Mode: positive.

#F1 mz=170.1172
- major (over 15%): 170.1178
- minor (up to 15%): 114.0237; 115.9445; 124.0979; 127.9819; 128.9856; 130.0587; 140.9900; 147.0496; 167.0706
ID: Ion formula probably C9H16NO2+. Retention 2.0 min.

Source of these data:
Sample origin: Homo sapiens
MS platform: maXis impact HD
Extract: 90% ethanol-water
Method: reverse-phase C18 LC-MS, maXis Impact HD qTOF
Material: stool (fecal swab)
Project: American Gut Phase 1 - Metabolomics
Repository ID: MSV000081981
